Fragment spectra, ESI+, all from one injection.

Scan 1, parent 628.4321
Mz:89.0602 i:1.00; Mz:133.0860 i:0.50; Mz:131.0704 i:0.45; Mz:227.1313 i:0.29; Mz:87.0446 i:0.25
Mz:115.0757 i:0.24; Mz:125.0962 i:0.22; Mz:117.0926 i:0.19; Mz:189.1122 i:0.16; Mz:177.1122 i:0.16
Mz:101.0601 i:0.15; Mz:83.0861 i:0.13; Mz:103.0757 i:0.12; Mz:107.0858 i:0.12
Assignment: By mass alone: 131.0704 C6H11O3+, 125.0962 C8H13O+, 115.0757 C6H11O2+, 107.0858 C8H11+, 103.0757 C5H11O2+, 101.0601 C5H9O2+, 89.0602 C4H9O2+, 87.0446 C4H7O2+, 83.0861 C6H11+. Commonly read as 89.0602 (polyethylene glycol unit), though other structures fit. Ranked ion formulas (unconfirmed): C34H63NO7P+, score 0.33. RT = 285 s

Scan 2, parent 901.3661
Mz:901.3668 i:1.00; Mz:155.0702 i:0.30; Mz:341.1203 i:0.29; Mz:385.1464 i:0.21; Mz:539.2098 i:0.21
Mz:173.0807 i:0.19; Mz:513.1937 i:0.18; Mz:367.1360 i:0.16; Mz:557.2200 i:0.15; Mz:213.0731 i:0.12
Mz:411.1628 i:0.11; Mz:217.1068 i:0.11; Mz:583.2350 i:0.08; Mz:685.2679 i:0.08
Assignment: Unknown. RT = 281 s

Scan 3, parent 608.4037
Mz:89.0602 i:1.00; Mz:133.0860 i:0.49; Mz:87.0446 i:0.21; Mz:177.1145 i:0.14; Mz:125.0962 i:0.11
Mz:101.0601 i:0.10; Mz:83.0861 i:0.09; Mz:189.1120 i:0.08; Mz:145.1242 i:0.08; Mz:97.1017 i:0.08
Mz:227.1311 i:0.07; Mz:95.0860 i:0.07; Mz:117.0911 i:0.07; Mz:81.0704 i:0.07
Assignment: By mass alone: 125.0962 C8H13O+, 117.0911 C6H13O2+, 101.0601 C5H9O2+, 97.1017 C7H13+, 95.0860 C7H11+, 89.0602 C4H9O2+, 87.0446 C4H7O2+, 83.0861 C6H11+, 81.0704 C6H9+. Commonly read as 89.0602 (polyethylene glycol unit), though other structures fit. RT = 280 s

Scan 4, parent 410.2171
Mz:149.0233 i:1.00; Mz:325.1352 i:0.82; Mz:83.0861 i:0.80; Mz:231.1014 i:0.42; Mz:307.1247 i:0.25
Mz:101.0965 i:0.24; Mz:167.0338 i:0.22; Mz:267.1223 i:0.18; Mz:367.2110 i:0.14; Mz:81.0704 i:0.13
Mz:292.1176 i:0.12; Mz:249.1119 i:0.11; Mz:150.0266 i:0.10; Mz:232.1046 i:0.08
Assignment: Reads as metal adduct ion. RT = 276 s

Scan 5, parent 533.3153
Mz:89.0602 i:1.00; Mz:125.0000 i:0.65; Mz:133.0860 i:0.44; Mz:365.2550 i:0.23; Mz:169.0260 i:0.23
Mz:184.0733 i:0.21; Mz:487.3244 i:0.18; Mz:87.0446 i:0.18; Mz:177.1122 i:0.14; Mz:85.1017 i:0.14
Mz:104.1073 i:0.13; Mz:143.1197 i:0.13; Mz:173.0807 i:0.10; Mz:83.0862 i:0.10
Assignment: By mass alone: 104.1073 C5H14NO+, 89.0602 C4H9O2+, 87.0446 C4H7O2+, 85.1017 C6H13+, 83.0862 C6H11+. Commonly read as 89.0602 (polyethylene glycol unit), though other structures fit. RT = 277 s

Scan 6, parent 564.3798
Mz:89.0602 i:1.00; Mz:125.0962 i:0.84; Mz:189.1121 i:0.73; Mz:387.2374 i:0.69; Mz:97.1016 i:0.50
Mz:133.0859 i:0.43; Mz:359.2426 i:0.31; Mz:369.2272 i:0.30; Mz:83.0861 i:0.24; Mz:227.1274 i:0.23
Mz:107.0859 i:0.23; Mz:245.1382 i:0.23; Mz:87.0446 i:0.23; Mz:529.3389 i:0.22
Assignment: By mass alone: 125.0962 C8H13O+, 107.0859 C8H11+, 97.1016 C7H13+, 89.0602 C4H9O2+, 87.0446 C4H7O2+, 83.0861 C6H11+. Commonly read as 89.0602 (polyethylene glycol unit), though other structures fit. RT = 283 s

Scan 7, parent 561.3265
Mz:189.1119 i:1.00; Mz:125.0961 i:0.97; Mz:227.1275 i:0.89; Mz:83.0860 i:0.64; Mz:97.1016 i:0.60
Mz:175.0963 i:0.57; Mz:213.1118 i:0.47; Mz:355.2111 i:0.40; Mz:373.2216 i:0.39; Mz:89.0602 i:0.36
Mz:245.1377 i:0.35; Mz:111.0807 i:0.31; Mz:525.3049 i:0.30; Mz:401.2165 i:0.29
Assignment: Ion formula probably C28H49O11+. RT = 280 s.
Peak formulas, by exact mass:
  83.0860 C6H11+
  89.0602 C4H9O2+
  97.1016 C7H13+
  111.0807 C7H11O+
  125.0961 C8H13O+
  175.0963 C8H15O4+
  189.1119 C9H17O4+
  213.1118 C11H17O4+
  227.1275 C12H19O4+
  245.1377 C12H21O5+
  355.2111 C19H31O6+
  373.2216 C19H33O7+ loss of C9H16O4
  401.2165 C20H33O8+ loss of C8H16O3
  525.3049 C28H45O9+ loss of 2 H2O

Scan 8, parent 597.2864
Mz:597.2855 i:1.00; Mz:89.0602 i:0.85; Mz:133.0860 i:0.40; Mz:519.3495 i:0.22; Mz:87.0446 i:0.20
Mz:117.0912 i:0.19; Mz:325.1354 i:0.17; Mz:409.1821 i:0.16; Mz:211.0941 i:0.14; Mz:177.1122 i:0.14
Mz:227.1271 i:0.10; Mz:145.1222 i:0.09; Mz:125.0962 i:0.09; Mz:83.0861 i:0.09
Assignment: By mass alone: 125.0962 C8H13O+, 117.0912 C6H13O2+, 89.0602 C4H9O2+, 87.0446 C4H7O2+, 83.0861 C6H11+. Commonly read as 89.0602 (polyethylene glycol unit), though other structures fit. RT = 277 s

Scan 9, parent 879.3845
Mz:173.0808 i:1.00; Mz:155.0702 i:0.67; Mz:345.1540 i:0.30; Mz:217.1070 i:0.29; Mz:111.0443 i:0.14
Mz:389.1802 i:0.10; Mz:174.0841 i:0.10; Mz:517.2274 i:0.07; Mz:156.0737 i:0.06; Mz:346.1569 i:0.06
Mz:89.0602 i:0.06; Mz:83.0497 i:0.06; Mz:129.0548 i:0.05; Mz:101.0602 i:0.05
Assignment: By mass alone: 111.0443 C6H7O2+, 89.0602 C4H9O2+, 83.0497 C5H7O+. RT = 283 s

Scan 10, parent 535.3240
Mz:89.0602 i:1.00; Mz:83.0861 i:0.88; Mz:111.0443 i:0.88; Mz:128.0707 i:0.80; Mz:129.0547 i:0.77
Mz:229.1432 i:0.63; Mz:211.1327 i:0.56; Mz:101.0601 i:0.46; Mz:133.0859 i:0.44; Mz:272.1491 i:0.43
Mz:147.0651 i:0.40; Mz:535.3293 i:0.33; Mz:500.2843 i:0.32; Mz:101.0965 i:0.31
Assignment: Ion formula probably C25H52KO9+. This ion alone may not settle the call. RT = 285 s.
Peak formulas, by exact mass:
  83.0861 C6H11+
  89.0602 C4H9O2+
  101.0601 C5H9O2+
  101.0965 C6H13O+
  111.0443 C6H7O2+
  129.0547 C6H9O3+
  147.0651 C6H11O4+
  211.1327 C12H19O3+
  229.1432 C12H21O4+
  535.3293 C25H52KO9+ precursor

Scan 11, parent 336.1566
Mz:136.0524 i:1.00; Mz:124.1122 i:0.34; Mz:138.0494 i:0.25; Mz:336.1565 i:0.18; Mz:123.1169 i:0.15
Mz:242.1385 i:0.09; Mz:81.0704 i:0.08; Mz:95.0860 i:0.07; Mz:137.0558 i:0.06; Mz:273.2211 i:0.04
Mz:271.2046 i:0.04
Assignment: By mass alone: 124.1122 C8H14N+, 123.1169 C9H15+, 95.0860 C7H11+, 81.0704 C6H9+. Ranked ion formulas (unconfirmed): C14H27NO6P+, score 0.33. RT = 285 s

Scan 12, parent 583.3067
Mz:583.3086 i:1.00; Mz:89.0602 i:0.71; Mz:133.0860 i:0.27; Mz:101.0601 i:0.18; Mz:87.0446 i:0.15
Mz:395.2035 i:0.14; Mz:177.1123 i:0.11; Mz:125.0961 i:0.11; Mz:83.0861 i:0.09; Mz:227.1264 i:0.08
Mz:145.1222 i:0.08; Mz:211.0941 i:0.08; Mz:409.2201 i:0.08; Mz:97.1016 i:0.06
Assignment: Ion formula probably C28H48NaO11+. RT = 280 s.
Peak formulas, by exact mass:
  83.0861 C6H11+
  87.0446 C4H7O2+
  89.0602 C4H9O2+
  97.1016 C7H13+
  101.0601 C5H9O2+
  125.0961 C8H13O+
  145.1222 C8H17O2+
  177.1123 C8H17O4+
  211.0941 C9H16NaO4+
  227.1264 C10H20NaO4+
  395.2035 C19H32NaO7+ loss of C9H16O4
  409.2201 C20H34NaO7+ loss of C8H14O4
  583.3086 C28H48NaO11+ precursor

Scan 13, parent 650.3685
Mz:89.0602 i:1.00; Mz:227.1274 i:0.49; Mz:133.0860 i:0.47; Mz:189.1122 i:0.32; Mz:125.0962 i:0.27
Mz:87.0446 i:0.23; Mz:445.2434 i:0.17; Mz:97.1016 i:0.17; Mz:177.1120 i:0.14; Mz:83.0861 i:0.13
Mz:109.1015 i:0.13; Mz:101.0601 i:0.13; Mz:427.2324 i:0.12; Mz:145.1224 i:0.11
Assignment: By mass alone: 125.0962 C8H13O+, 109.1015 C8H13+, 101.0601 C5H9O2+, 97.1016 C7H13+, 89.0602 C4H9O2+, 87.0446 C4H7O2+, 83.0861 C6H11+. Commonly read as 89.0602 (polyethylene glycol unit), though other structures fit. Ranked ion formulas (unconfirmed): C38H52NO8+, score 0.42. RT = 284 s

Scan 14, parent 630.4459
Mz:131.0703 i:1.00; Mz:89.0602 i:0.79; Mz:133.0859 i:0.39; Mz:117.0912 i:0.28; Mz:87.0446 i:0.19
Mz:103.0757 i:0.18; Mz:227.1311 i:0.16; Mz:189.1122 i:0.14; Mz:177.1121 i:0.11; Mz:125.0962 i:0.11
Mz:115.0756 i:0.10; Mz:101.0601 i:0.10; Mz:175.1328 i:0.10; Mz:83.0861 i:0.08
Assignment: By mass alone: 125.0962 C8H13O+, 117.0912 C6H13O2+, 115.0756 C6H11O2+, 103.0757 C5H11O2+, 101.0601 C5H9O2+, 89.0602 C4H9O2+, 87.0446 C4H7O2+, 83.0861 C6H11+. Commonly read as 89.0602 (polyethylene glycol unit), though other structures fit. Ranked ion formulas (unconfirmed): C32H66NNaO7P+, score 0.13. RT = 278 s

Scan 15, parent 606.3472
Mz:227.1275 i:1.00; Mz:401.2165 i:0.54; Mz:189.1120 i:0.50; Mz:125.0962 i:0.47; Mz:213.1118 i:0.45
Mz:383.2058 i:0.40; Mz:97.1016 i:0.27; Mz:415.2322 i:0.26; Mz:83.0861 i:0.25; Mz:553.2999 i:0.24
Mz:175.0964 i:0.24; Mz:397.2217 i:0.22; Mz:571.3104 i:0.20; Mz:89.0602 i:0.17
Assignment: Ion formula probably C29H52NO12+. RT = 286 s.
Peak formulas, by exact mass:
  83.0861 C6H11+
  89.0602 C4H9O2+
  97.1016 C7H13+
  125.0962 C8H13O+
  175.0964 C8H15O4+
  189.1120 C9H17O4+
  213.1118 C11H17O4+
  227.1275 C12H19O4+
  383.2058 C20H31O7+
  397.2217 C21H33O7+
  401.2165 C20H33O8+
  415.2322 C21H35O8+ loss of C8H17NO4
  553.2999 C29H45O10+ loss of 2 H2O + NH3
  571.3104 C29H47O11+ loss of H2O + NH3

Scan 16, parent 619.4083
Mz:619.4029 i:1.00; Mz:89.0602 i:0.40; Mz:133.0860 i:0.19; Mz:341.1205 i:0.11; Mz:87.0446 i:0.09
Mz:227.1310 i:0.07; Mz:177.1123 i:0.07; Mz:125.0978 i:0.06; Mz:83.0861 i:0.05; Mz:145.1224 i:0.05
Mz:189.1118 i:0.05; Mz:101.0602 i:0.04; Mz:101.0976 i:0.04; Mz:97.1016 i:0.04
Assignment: By mass alone: 101.0602 C5H9O2+, 97.1016 C7H13+, 89.0602 C4H9O2+, 87.0446 C4H7O2+, 83.0861 C6H11+. Commonly read as 89.0602 (polyethylene glycol unit), though other structures fit. RT = 284 s

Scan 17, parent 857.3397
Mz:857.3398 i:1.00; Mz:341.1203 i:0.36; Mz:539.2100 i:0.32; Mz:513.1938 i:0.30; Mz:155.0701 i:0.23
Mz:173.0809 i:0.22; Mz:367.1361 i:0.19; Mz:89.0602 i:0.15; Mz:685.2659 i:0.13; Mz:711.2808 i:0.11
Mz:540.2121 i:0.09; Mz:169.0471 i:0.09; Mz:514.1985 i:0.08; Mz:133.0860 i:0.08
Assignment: By mass alone: 89.0602 C4H9O2+. Commonly read as 89.0602 (polyethylene glycol unit), though other structures fit. RT = 283 s

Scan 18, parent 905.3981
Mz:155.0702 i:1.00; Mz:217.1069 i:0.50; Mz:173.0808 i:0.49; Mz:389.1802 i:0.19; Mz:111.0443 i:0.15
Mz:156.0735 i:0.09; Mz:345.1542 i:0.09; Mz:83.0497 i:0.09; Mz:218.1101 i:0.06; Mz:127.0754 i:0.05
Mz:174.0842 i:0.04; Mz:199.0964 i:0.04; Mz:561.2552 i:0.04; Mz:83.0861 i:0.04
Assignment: By mass alone: 111.0443 C6H7O2+, 83.0497 C5H7O+. RT = 283 s

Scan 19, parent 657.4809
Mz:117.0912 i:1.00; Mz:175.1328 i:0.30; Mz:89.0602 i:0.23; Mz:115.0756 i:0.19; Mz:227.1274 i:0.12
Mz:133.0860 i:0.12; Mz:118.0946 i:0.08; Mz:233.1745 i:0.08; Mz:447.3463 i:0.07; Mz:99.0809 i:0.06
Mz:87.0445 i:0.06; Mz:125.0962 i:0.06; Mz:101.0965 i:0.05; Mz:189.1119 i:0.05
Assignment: [M+H]+ of C33H68O12, probably PPG (11), CC(O)COC(C)COC(C)COC(C)COC(C)COC(C)COC(C)COC(C)COC(C)COC(C)COC(C)CO. This scan alone may not settle the call. RT = 287 s.
Structure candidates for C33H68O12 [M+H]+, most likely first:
  PPG (11), CC(O)COC(C)COC(C)COC(C)COC(C)COC(C)COC(C)COC(C)COC(C)COC(C)COC(C)CO, p=72%
  not listed, p=28%
Peak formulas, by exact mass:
  87.0445 C4H7O2+
  89.0602 C4H9O2+ from *COC(C)CO
  99.0809 C6H11O+
  101.0965 C6H13O+
  115.0756 C6H11O2+
  117.0912 C6H13O2+
  125.0962 C8H13O+
  175.1328 C9H19O3+
  189.1119 C9H17O4+
  227.1274 C12H19O4+
  233.1745 C12H25O4+

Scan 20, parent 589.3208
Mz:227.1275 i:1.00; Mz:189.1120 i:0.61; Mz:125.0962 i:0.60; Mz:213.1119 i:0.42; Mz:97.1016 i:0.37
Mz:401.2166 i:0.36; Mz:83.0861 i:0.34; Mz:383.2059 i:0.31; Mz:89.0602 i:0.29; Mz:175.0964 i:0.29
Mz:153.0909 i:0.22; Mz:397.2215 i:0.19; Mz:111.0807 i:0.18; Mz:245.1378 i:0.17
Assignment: Ion formula probably C29H49O12+. RT = 287 s.
Peak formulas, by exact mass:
  83.0861 C6H11+
  89.0602 C4H9O2+
  97.1016 C7H13+
  111.0807 C7H11O+
  125.0962 C8H13O+
  153.0909 C9H13O2+
  175.0964 C8H15O4+
  189.1120 C9H17O4+
  213.1119 C11H17O4+
  227.1275 C12H19O4+
  245.1378 C12H21O5+
  383.2059 C20H31O7+
  397.2215 C21H33O7+ loss of C8H16O5
  401.2166 C20H33O8+ loss of C9H16O4

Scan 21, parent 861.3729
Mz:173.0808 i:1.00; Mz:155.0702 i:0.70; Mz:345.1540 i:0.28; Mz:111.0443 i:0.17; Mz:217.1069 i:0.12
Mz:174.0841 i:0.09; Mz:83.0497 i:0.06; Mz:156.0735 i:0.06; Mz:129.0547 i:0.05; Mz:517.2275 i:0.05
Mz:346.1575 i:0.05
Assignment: By mass alone: 129.0547 C6H9O3+, 111.0443 C6H7O2+, 83.0497 C5H7O+. RT = 282 s

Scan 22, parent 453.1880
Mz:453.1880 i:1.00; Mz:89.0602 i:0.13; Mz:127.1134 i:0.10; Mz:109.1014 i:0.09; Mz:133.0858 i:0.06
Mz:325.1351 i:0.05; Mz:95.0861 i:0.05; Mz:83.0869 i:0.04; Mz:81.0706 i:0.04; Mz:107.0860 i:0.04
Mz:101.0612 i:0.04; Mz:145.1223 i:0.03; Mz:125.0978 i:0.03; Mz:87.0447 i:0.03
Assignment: Ion formula probably C24H30NaO7+. This ion alone may not settle the call. RT = 278 s

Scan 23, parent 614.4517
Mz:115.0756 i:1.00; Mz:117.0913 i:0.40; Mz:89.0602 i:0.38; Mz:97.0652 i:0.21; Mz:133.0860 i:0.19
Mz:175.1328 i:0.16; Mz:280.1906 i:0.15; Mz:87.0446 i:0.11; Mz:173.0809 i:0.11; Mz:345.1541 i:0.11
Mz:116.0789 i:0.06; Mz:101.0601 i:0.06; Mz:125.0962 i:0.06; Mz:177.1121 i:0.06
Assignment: By mass alone: 125.0962 C8H13O+, 117.0913 C6H13O2+, 115.0756 C6H11O2+, 101.0601 C5H9O2+, 97.0652 C6H9O+, 89.0602 C4H9O2+, 87.0446 C4H7O2+. Commonly read as 89.0602 (polyethylene glycol unit), though other structures fit. RT = 282 s

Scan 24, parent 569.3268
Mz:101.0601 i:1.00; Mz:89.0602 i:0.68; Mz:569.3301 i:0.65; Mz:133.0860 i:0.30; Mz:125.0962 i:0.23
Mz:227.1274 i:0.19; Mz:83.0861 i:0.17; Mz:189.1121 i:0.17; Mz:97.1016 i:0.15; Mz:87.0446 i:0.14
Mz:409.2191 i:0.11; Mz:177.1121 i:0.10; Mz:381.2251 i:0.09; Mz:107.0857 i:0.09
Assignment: C28H50NaO10+; most likely C28H50O10 as [M+Na]+. No structure assigned. This ion alone may not settle the call. RT = 284 s.
Peak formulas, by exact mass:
  83.0861 C6H11+
  87.0446 C4H7O2+
  89.0602 C4H9O2+
  97.1016 C7H13+
  101.0601 C5H9O2+
  107.0857 C8H11+
  125.0962 C8H13O+
  177.1121 C8H17O4+
  189.1121 C9H17O4+
  227.1274 C12H19O4+
  381.2251 C19H34NaO6+ loss of C9H16O4
  409.2191 C20H34NaO7+ loss of C8H16O3
  569.3301 C28H50NaO10+ precursor

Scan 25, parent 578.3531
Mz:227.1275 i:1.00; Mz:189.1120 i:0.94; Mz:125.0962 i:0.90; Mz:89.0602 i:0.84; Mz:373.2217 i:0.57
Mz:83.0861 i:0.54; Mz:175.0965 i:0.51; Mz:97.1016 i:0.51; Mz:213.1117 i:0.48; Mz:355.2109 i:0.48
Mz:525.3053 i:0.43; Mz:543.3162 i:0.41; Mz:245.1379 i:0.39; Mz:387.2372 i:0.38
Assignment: Ion formula probably C28H52NO11+. RT = 280 s.
Peak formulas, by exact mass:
  83.0861 C6H11+
  89.0602 C4H9O2+
  97.1016 C7H13+
  125.0962 C8H13O+
  175.0965 C8H15O4+
  189.1120 C9H17O4+
  213.1117 C11H17O4+
  227.1275 C12H19O4+
  245.1379 C12H21O5+
  355.2109 C19H31O6+
  373.2217 C19H33O7+
  387.2372 C20H35O7+ loss of C8H17NO4
  525.3053 C28H45O9+ loss of 2 H2O + NH3
  543.3162 C28H47O10+ loss of H2O + NH3

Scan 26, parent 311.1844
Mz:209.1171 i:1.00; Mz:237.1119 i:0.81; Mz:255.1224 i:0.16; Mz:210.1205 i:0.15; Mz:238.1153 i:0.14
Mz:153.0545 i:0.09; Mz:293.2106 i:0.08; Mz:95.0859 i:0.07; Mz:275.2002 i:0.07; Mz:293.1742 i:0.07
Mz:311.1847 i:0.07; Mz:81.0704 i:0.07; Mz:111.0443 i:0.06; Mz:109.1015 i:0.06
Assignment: C17H27O5+; most likely C17H26O5 as [M+H]+. No structure assigned. RT = 276 s.
Peak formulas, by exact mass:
  81.0704 C6H9+
  95.0859 C7H11+
  109.1015 C8H13+
  111.0443 C6H7O2+
  153.0545 C8H9O3+ loss of C9H18O2
  209.1171 C12H17O3+ loss of C5H10O2
  237.1119 C13H17O4+ loss of C4H10O
  255.1224 C13H19O5+ loss of C4H8
  293.1742 C17H25O4+ loss of H2O
  311.1847 C17H27O5+ precursor

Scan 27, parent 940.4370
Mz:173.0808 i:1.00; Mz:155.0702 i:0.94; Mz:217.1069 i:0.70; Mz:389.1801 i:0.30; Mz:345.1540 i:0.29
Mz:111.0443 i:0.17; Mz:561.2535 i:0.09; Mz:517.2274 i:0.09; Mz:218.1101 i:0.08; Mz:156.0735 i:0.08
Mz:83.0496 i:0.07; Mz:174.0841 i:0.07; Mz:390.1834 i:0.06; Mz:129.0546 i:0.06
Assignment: By mass alone: 111.0443 C6H7O2+, 83.0496 C5H7O+. RT = 282 s

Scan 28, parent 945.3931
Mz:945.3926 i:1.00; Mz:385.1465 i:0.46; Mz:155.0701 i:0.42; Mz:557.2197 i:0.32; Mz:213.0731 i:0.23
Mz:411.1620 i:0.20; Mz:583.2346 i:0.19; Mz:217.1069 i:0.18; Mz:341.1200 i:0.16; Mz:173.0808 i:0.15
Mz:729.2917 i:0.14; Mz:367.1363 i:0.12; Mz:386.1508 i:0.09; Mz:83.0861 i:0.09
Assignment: By mass alone: 83.0861 C6H11+. RT = 282 s

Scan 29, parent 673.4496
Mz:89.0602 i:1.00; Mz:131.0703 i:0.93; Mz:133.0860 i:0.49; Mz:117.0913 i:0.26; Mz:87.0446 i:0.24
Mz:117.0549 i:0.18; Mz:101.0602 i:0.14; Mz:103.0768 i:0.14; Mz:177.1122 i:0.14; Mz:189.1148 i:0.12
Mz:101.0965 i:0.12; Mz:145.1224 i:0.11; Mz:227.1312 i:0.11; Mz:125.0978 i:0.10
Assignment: Ion formula probably C34H66NaO11+. The call may need more than this one scan. RT = 277 s.
Structure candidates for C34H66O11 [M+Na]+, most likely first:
  CCCCCCCCCCCCCCCCCC(=O)OCCOCCOCCOCCOCCOCCOCCOCC(=O)O, p=46%
  not listed, p=54%
Peak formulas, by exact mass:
  87.0446 C4H7O2+
  89.0602 C4H9O2+
  101.0602 C5H9O2+
  101.0965 C6H13O+
  117.0549 C5H9O3+
  117.0913 C6H13O2+
  131.0703 C6H11O3+
  145.1224 C8H17O2+
  177.1122 C8H17O4+

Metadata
Source given for the study: environmental samples
Instrument: Q Exactive
Study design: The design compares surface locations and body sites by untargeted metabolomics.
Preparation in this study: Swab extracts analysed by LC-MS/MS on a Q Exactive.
Sample metadata: area: passenger; material: car surface swab
Title: MS Human habitat Group 3
